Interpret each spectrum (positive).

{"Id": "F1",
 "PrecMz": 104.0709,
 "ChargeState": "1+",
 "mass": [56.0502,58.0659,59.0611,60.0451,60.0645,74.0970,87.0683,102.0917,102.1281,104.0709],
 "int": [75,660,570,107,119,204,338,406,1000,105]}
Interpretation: Ion formula probably C4H10NO2+. Some main peaks are unassigned, so the spectrum may be mixed. tR 3.8 min.

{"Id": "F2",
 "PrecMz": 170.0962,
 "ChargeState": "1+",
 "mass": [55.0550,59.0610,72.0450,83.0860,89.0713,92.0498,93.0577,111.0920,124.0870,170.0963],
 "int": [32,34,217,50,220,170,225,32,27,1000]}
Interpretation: The ion is C12H12N+. tR 3.7 min.

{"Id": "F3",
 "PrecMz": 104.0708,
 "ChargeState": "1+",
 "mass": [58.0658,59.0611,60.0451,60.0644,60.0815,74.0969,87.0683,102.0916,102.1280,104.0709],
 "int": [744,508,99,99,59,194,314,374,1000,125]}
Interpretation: Ion formula probably C4H10NO2+. Some main peaks are unassigned, so the spectrum may be mixed. tR 3.6 min.

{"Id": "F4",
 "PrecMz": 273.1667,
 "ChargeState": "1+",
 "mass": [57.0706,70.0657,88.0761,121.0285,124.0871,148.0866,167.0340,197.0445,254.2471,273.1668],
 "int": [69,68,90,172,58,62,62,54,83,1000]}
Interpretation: Ion formula probably C10H21N6O3+. This spectrum alone may not be enough to confirm it. tR 3.6 min.
Fragment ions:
273.1668 precursor
148.0866 C8H10N3+
124.0871 C6H10N3+
88.0761 C4H10NO+
70.0657 C4H8N+
57.0706 C4H9+
Structure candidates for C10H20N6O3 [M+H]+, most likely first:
9% NC(N)=NCCCC(N)C(=O)NCC(=O)NCC=O
7% CC(=O)NC(CCCN=C(N)N)C(=O)NCC(N)=O (in silico)
3% NCC(=O)NC(CCCN=C(N)N)C(=O)NCC=O
81% something else

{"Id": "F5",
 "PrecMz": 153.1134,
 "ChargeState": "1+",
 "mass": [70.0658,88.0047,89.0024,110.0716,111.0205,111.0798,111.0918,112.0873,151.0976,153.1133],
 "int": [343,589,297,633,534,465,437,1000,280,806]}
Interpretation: Ion formula probably C7H13N4+. tR 3.8 min.
Fragment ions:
153.1133 precursor
112.0873 C5H10N3+ (loss of C2H3N)
111.0918 C6H11N2+ (loss of CH2N2)
110.0716 C5H8N3+ (loss of C2H5N)
70.0658 C4H8N+ (loss of C3H5N3)

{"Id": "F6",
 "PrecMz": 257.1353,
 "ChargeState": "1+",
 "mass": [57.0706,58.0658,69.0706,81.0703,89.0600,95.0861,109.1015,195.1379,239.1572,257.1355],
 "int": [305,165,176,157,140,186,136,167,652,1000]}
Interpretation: Ion formula probably C11H22NaO5+. This scan alone may not settle the call. tR 3.6 min.
Fragment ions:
257.1355 precursor
109.1015 C8H13+
95.0861 C7H11+
89.0600 C4H9O2+
81.0703 C6H9+
69.0706 C5H9+
57.0706 C4H9+

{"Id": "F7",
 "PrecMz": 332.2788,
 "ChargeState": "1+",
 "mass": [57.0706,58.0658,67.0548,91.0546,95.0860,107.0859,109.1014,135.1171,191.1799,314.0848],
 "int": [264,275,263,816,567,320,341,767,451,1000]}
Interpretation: The ion is C18H38NO4+. tR 3.7 min.
Fragment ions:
135.1171 C10H15+
109.1014 C8H13+
107.0859 C8H11+
95.0860 C7H11+
91.0546 C7H7+
67.0548 C5H7+
57.0706 C4H9+

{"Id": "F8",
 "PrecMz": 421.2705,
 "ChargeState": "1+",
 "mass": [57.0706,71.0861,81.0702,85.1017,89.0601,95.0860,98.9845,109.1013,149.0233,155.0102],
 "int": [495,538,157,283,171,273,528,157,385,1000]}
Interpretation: Ion formula probably C21H42O6P+. tR 3.7 min.
Fragment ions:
155.0102 C3H8O5P+
149.0233 C8H5O3+
109.1013 C8H13+
98.9845 H4O4P+
95.0860 C7H11+
85.1017 C6H13+
81.0702 C6H9+
71.0861 C5H11+
57.0706 C4H9+
Structure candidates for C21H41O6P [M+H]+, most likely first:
41% CPA(18:0/0:0), CCCCCCCCCCCCCCCCCC(=O)OCC1COP(=O)(O)O1
59% something else

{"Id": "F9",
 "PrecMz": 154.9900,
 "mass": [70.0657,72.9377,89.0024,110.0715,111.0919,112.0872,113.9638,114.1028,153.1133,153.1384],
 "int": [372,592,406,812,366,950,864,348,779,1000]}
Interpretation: Unassigned. tR 3.6 min.

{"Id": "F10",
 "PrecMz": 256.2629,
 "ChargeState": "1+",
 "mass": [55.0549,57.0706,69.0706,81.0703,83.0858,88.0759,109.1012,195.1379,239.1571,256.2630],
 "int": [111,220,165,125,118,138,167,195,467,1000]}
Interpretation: The ion is C16H34NO+. tR 3.6 min.
Fragment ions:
256.2630 precursor
109.1012 C8H13+
88.0759 C4H10NO+
83.0858 C6H11+
81.0703 C6H9+
69.0706 C5H9+
57.0706 C4H9+
55.0549 C4H7+

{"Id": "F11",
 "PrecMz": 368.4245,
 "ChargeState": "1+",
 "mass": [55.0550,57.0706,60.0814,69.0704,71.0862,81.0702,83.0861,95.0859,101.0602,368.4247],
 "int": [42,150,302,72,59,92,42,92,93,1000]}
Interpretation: Ion formula probably C25H54N+. tR 3.7 min.
Fragment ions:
368.4247 precursor
83.0861 C6H11+
71.0862 C5H11+
69.0704 C5H9+
60.0814 C3H10N+
57.0706 C4H9+
55.0550 C4H7+

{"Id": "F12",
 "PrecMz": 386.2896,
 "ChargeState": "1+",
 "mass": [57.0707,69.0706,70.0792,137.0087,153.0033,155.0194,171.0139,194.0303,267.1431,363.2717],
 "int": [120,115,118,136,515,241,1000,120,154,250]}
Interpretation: Fragments with one fitting formula: 69.0706 C5H9+. tR 3.5 min.

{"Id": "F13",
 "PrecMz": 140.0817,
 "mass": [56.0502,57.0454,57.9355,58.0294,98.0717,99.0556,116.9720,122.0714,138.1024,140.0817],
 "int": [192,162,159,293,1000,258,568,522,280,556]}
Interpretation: Likely formula C6H9N3O ([M+H]+, ion C6H10N3O+). tR 3.7 min.
Fragment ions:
140.0817 precursor
122.0714 C6H8N3+ (loss of H2O)
99.0556 C4H7N2O+ (loss of C2H3N)
98.0717 C4H8N3+ (loss of C2H2O)
58.0294 C2H4NO+ (loss of C4H6N2)
57.0454 C2H5N2+ (loss of C4H5NO)
56.0502 C3H6N+ (loss of C3H4N2O)

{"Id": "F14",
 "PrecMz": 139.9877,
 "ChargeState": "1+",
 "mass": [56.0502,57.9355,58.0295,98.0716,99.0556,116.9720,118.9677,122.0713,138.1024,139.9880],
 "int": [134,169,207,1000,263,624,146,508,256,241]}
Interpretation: No annotation. tR 3.6 min.

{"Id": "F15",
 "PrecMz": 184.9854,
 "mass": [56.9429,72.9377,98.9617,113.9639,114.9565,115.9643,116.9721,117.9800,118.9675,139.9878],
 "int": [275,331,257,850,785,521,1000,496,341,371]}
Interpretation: Likely inorganic or metal-containing ion. tR 3.7 min.

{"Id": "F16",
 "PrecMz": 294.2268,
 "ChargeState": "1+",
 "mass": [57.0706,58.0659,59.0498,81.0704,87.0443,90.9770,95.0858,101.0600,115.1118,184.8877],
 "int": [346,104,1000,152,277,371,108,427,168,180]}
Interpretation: Ion formula probably C14H32NO5+. This ion alone may not settle the call. tR 3.7 min.
Fragment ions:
115.1118 C7H15O+
101.0600 C5H9O2+
95.0858 C7H11+
87.0443 C4H7O2+
81.0704 C6H9+
59.0498 C3H7O+
57.0706 C4H9+

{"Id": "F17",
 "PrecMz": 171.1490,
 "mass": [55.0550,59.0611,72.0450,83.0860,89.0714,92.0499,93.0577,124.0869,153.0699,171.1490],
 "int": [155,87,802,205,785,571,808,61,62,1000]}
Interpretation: Likely formula C9H18N2O ([M+H]+, ion C9H19N2O+). tR 3.6 min.
Fragment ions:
171.1490 precursor
93.0577 C6H7N+•
92.0499 C6H6N+ (loss of C3H13NO)
89.0714 C3H9N2O+ (loss of C6H10)
83.0860 C6H11+ (loss of C3H8N2O)
72.0450 C3H6NO+ (loss of C6H13N)
59.0611 C2H7N2+
55.0550 C4H7+
Structure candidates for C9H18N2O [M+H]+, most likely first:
36% 3-Cyclohexyl-1,1-dimethylurea, CN(C)C(=O)NC1CCCCC1
64% something else

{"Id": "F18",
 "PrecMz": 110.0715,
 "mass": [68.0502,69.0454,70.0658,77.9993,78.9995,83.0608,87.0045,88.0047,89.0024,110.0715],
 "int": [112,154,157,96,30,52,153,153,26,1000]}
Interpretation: The ion is C5H8N3+. tR 3.8 min.

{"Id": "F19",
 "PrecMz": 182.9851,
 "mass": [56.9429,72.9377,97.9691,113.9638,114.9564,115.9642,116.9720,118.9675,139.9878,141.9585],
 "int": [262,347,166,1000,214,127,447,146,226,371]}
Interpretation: Likely inorganic or metal-containing ion. tR 3.7 min.

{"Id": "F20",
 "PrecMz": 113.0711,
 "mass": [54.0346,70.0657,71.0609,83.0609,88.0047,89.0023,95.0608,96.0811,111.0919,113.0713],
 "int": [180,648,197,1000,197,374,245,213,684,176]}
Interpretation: Likely formula C5H8N2O ([M+H]+, ion C5H9N2O+). tR 3.7 min.
Fragment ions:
113.0713 precursor
95.0608 C5H7N2+ (loss of H2O)
83.0609 C4H7N2+ (loss of CH2O)
71.0609 C3H7N2+ (loss of C2H2O)
70.0657 C4H8N+ (loss of HNCO)
54.0346 C3H4N+ (loss of C2H5NO)
Structure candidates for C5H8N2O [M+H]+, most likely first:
5% 2H-pyrimidin-1-ylmethanol, OCN1C=CC=NC1
5% 3-(2-oxoethylamino)propanenitrile, N#CCCNCC=O
90% something else

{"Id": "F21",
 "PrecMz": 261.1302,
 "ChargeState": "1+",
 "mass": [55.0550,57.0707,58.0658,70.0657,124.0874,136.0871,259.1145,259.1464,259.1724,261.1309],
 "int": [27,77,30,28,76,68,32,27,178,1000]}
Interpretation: Fragments with one fitting formula: 58.0658 C3H8N+. tR 3.6 min.

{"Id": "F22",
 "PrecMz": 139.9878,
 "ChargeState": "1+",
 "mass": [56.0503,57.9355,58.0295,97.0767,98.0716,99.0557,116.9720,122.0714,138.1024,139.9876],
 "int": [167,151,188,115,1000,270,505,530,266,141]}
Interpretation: Not annotated. tR 3.8 min.

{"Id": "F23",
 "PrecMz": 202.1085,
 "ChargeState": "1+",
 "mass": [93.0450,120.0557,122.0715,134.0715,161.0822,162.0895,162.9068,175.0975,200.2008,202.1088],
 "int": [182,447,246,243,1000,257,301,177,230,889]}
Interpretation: Ion formula probably C10H12N5+. tR 3.7 min.
Fragment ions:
202.1088 precursor
175.0975 C9H11N4+ (loss of HCN)
162.0895 C8H10N4+•
161.0822 C8H9N4+ (loss of C2H3N)
134.0715 C7H8N3+ (loss of C3H4N2)
122.0715 C6H8N3+ (loss of C4H4N2)
120.0557 C6H6N3+ (loss of C4H6N2)
93.0450 C5H5N2+

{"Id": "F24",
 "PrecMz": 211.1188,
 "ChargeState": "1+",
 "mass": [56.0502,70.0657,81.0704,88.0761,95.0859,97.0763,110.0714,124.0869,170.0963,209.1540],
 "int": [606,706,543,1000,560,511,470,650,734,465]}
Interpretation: Ion formula probably C9H15N4O2+. This spectrum alone may not be enough to confirm it. tR 3.8 min.
Fragment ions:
124.0869 C6H10N3+ (loss of C3H5NO2)
110.0714 C5H8N3+
97.0763 C5H9N2+
95.0859 C7H11+
88.0761 C4H10NO+
81.0704 C6H9+
70.0657 C4H8N+
56.0502 C3H6N+

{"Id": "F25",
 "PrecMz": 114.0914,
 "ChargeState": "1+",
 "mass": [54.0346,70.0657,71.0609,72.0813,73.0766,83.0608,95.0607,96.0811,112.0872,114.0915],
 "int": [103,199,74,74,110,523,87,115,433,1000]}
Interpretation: Likely formula C6H11NO ([M+H]+, ion C6H12NO+). tR 3.7 min.

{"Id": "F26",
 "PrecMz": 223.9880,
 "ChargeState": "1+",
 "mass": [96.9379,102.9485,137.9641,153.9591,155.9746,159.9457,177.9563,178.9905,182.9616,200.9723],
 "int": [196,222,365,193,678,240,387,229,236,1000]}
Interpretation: Likely inorganic or metal-containing ion. tR 3.6 min.

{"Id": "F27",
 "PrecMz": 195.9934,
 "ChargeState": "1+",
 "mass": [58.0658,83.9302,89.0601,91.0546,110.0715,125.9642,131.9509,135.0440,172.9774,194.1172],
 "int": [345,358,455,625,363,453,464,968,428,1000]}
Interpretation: Likely inorganic or metal-containing ion. This scan alone may not settle the call. tR 3.7 min.

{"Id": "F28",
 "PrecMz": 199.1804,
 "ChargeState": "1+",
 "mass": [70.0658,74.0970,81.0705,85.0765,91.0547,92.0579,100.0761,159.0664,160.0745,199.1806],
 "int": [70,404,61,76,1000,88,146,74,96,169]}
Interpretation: Ion formula probably C11H23N2O+. This ion alone may not settle the call. tR 3.8 min.
Fragment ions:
199.1806 precursor
100.0761 C5H10NO+ (loss of C6H13N)
91.0547 C7H7+
85.0765 C4H9N2+
81.0705 C6H9+
74.0970 C4H12N+
70.0658 C4H8N+

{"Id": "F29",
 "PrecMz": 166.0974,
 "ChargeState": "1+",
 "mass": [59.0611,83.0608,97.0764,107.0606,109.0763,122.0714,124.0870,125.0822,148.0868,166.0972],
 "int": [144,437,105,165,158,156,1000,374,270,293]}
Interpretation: Likely formula C8H11N3O ([M+H]+, ion C8H12N3O+). tR 3.8 min.
Fragment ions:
166.0972 precursor
148.0868 C8H10N3+ (loss of H2O)
124.0870 C6H10N3+ (loss of C2H2O)
122.0714 C6H8N3+ (loss of C2H4O)
109.0763 C6H9N2+ (loss of C2H3NO)
107.0606 C6H7N2+ (loss of C2H5NO)
97.0764 C5H9N2+ (loss of C3H3NO)
83.0608 C4H7N2+ (loss of C4H5NO)
59.0611 C2H7N2+
Structure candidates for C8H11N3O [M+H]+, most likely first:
9% N-(2,5-dimethylpyrimidin-4-yl)acetamide, CC(=O)Nc1nc(C)ncc1C (in silico)
4% CC(=O)Nc1cnc(C)nc1C (in silico)
4% CC(=O)Nc1nc(C)cnc1C (in silico)
83% something else

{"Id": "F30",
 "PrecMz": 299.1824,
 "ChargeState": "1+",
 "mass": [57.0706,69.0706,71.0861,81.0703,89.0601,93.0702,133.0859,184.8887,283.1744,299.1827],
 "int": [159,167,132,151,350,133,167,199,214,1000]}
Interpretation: Ion formula probably C14H28NaO5+. tR 3.7 min.
Fragment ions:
299.1827 precursor
133.0859 C6H13O3+
93.0702 C7H9+
89.0601 C4H9O2+
81.0703 C6H9+
71.0861 C5H11+
69.0706 C5H9+
57.0706 C4H9+
Structure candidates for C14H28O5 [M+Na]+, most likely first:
19% 2,3,14-trihydroxytetradecanoic acid, O=C(O)C(O)C(O)CCCCCCCCCCCO
81% something else

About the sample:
MS platform: Q Exactive
Run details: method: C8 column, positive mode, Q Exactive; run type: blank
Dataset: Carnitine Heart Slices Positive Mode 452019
